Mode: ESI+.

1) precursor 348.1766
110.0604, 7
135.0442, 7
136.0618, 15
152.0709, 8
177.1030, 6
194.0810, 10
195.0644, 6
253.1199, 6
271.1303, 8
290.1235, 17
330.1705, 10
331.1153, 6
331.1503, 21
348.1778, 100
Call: Best ion formula, uncertain: C14H26N3O7+. This scan alone may not settle the call. Eluted at 44 s.

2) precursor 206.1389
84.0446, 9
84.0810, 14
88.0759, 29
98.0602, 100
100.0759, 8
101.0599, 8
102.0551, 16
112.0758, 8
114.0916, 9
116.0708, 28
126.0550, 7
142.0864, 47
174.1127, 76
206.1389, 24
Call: Ion formula C9H20NO4+; adduct and structure open. This scan alone may not settle the call. Eluted at 57 s.
Fragment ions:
- m/z 206.1389 C9H20NO4+ (precursor)
- m/z 174.1127 C8H16NO3+ loss of CH4O
- m/z 142.0864 C7H12NO2+ loss of C2H8O2
- m/z 126.0550 C6H8NO2+ loss of C3H12O2
- m/z 116.0708 C5H10NO2+ loss of C4H10O2
- m/z 114.0916 C6H12NO+ loss of C3H8O3
- m/z 112.0758 C6H10NO+ loss of C3H10O3
- m/z 102.0551 C4H8NO2+
- m/z 101.0599 C5H9O2+
- m/z 100.0759 C5H10NO+
- m/z 98.0602 C5H8NO+
- m/z 88.0759 C4H10NO+
- m/z 84.0810 C5H10N+
- m/z 84.0446 C4H6NO+

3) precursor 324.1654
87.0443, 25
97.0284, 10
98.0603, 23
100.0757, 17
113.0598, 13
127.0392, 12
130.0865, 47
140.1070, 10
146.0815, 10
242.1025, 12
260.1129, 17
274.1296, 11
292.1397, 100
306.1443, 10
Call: Best ion formula, uncertain: C13H26NO8+. Eluted at 66 s.
Fragment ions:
- m/z 292.1397 C12H22NO7+ loss of CH4O
- m/z 274.1296 C12H20NO6+ loss of CH6O2
- m/z 260.1129 C11H18NO6+ loss of C2H8O2
- m/z 242.1025 C11H16NO5+ loss of C2H10O3
- m/z 146.0815 C6H12NO3+
- m/z 140.1070 C8H14NO+
- m/z 130.0865 C6H12NO2+
- m/z 127.0392 C6H7O3+
- m/z 113.0598 C6H9O2+
- m/z 100.0757 C5H10NO+
- m/z 98.0603 C5H8NO+
- m/z 97.0284 C5H5O2+
- m/z 87.0443 C4H7O2+

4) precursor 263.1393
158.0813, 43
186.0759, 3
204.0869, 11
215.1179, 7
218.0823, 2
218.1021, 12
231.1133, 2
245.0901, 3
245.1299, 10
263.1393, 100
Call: Likely formula C14H18N2O3 ([M+H]+, ion C14H19N2O3+). Eluted at 186 s.
Fragment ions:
- m/z 263.1393 C14H19N2O3+ (precursor)
- m/z 231.1133 C13H15N2O2+ loss of CH4O
- m/z 218.0823 C12H12NO3+ loss of C2H7N
- m/z 215.1179 C13H15N2O+ loss of CH4O2
- m/z 158.0813 C7H12NO3+

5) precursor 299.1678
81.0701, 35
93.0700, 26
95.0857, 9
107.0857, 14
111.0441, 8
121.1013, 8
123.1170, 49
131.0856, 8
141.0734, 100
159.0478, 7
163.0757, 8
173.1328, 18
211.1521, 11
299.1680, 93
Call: Tentative formulas, best first: C16H27O3S+, score 0.90. Assuming C16H27O3S+: assigned ions: 211.1521 C13H23S+, 173.1328 C13H17+, 163.0757 C10H11O2+, 159.0478 C7H11O2S+, 141.0734 C8H13S+, 131.0856 C10H11+, 123.1170 C9H15+, 121.1013 C9H13+, 111.0441 C6H7O2+, 107.0857 C8H11+, 95.0857 C7H11+, 93.0700 C7H9+, 81.0701 C6H9+. Eluted at 241 s.

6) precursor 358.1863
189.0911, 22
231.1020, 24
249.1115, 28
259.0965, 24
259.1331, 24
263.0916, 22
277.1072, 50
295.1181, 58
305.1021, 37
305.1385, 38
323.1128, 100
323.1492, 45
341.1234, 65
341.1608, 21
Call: Likely formula C17H24O7 ([M+NH4]+, ion C17H28NO7+). Eluted at 253 s.
Fragment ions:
- m/z 341.1608 C17H25O7+ loss of NH3
- m/z 323.1492 C17H23O6+ loss of H2O + NH3
- m/z 305.1385 C17H21O5+ loss of 2 H2O + NH3
- m/z 295.1181 C15H19O6+ loss of C2H9NO
- m/z 277.1072 C15H17O5+ loss of C2H11NO2
- m/z 263.0916 C14H15O5+ loss of C3H13NO2
- m/z 259.1331 C16H19O3+ loss of CH9NO4
- m/z 259.0965 C15H15O4+ loss of C2H13NO3
- m/z 249.1115 C14H17O4+
- m/z 231.1020 C14H15O3+
- m/z 189.0911 C12H13O2+

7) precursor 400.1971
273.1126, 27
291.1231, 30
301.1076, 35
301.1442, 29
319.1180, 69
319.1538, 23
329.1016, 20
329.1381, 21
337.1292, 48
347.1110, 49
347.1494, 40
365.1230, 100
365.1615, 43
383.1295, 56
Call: Likely formula C19H26O8 ([M+NH4]+, ion C19H30NO8+). Eluted at 253 s.
Fragment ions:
- m/z 347.1494 C19H23O6+ loss of 2 H2O + NH3
- m/z 337.1292 C17H21O7+ loss of C2H9NO
- m/z 329.1381 C19H21O5+ loss of H9NO3
- m/z 319.1538 C18H23O5+ loss of CH7NO3
- m/z 319.1180 C17H19O6+ loss of C2H11NO2
- m/z 301.1442 C18H21O4+ loss of CH9NO4
- m/z 301.1076 C17H17O5+ loss of C2H13NO3
- m/z 291.1231 C16H19O5+
- m/z 273.1126 C16H17O4+

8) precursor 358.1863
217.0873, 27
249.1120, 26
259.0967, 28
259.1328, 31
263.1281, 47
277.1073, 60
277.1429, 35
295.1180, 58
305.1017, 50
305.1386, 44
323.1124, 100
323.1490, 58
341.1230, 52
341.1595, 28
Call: Likely formula C17H24O7 ([M+NH4]+, ion C17H28NO7+). Eluted at 263 s.
Fragment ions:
- m/z 341.1595 C17H25O7+ loss of NH3
- m/z 323.1490 C17H23O6+ loss of H2O + NH3
- m/z 305.1386 C17H21O5+ loss of 2 H2O + NH3
- m/z 295.1180 C15H19O6+ loss of C2H9NO
- m/z 277.1429 C16H21O4+ loss of CH7NO3
- m/z 277.1073 C15H17O5+ loss of C2H11NO2
- m/z 263.1281 C15H19O4+ loss of C2H9NO3
- m/z 259.1328 C16H19O3+ loss of CH9NO4
- m/z 259.0967 C15H15O4+ loss of C2H13NO3
- m/z 249.1120 C14H17O4+

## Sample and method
Source given for the study: Ocean Environmental Samples
Acquired on: Q Exactive
Method: Q Exactive
Study: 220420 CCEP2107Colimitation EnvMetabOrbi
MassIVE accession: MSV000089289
